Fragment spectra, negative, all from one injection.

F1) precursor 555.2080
m/z 59.0138; I=4 (C2H3O2-) | 61.9883; I=4 | 149.0245; I=4 (C8H5O3-) | 160.0892; I=4 | 161.0971; I=5 (C11H13O-) | 279.1237; I=100 (C15H19O5-).
Assignment: Tentative composition C26H35O13-. Energy setting: 27.5.

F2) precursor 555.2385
m/z 121.0297; I=3 (C7H5O2-) | 135.0453; I=3 (C8H7O2-) | 136.0530; I=11 (C8H8O2-•) | 137.0609; I=15 (C8H9O2-) | 149.0608; I=4 (C9H9O2-) | 164.0482; I=8 (C9H8O3-•) | 165.0558; I=25 (C9H9O3-) | 196.0897; I=5 (C14H12O-•) | 211.0762; I=10 (C14H11O2-) | 224.0843; I=21 (C15H12O2-•) | 239.0713; I=11 (C15H11O3-) | 239.1077; I=20 (C16H15O2-) | 240.0792; I=20 (C15H12O3-•) | 254.0949; I=8 (C16H14O3-•) | 255.1026; I=6 (C16H15O3-) | 269.1179; I=5 (C17H17O3-) | 285.1125; I=5 (C17H17O4-) | 286.1205; I=3 (C17H18O4-•) | 287.1282; I=5 (C17H19O4-) | 315.1237; I=15 (C18H19O5-) | 316.1309; I=10 (C18H20O5-•) | 555.2385; I=100 (C34H35O7- precursor).
Assignment: Tentative composition C34H35O7-. Energy setting: 27.5.

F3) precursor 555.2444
m/z 95.0502; I=9 (C6H7O-) | 139.0401; I=100 (C7H7O3-).
Assignment: Tentative composition C27H39O12-. Energy setting: 27.5.

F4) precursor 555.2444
m/z 59.0138; I=3 | 95.0502; I=9 (C6H7O-) | 139.0401; I=100 (C7H7O3-).
Assignment: Tentative composition C27H39O12-. Energy setting: 27.5.

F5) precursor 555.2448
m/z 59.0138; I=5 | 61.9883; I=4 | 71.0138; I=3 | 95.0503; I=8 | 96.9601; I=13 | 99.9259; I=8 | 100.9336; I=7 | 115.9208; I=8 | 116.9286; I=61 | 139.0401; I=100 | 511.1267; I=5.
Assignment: Low-mass fragments fit 139.0401 C7H7O3-, 95.0503 C6H7O-, 59.0138 C2H3O2-. No confident formula. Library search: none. Energy setting: 27.5.

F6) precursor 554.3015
m/z 59.0137; I=6 (C2H3O2-) | 78.9590; I=6 | 279.2329; I=100 (C18H31O2-) | 504.3097; I=40.
Assignment: Probably LPC 18:2, C26H50NO7P, as [M+Cl]-. Energy setting: 27.5.

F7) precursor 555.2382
m/z 121.0296; I=2 (C7H5O2-) | 122.0374; I=6 (C7H6O2-•) | 123.0452; I=13 (C7H7O2-) | 135.0452; I=3 (C8H7O2-) | 150.0321; I=6 (C8H6O3-•) | 151.0400; I=23 (C8H7O3-) | 211.0763; I=2 (C14H11O2-) | 225.0918; I=14 (C15H13O2-) | 237.0916; I=3 (C16H13O2-) | 238.0996; I=18 (C16H14O2-•) | 253.0867; I=13 (C16H13O3-) | 253.1230; I=13 (C17H17O2-) | 254.0945; I=13 (C16H14O3-•) | 256.0741; I=2 | 268.1099; I=4 (C17H16O3-•) | 269.1175; I=2 (C17H17O3-) | 271.0971; I=7 (C16H15O4-) | 273.1127; I=4 (C16H17O4-) | 301.1078; I=16 (C17H17O5-) | 302.1153; I=10 (C17H18O5-•) | 540.2152; I=3 (C33H32O7-•) | 555.2379; I=100 (C34H35O7- precursor).
Assignment: Tentative composition C34H35O7-. Energy setting: 27.5.

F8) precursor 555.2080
m/z 59.0138; I=4 (C2H3O2-) | 61.9883; I=4 | 149.0245; I=4 (C8H5O3-) | 160.0892; I=4 | 161.0971; I=5 (C11H13O-) | 279.1237; I=100 (C15H19O5-).
Assignment: Tentative composition C26H35O13-. Energy setting: 27.5.

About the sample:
Organism listed for the study: Stemona japonica
MS platform: Q Exactive
Title: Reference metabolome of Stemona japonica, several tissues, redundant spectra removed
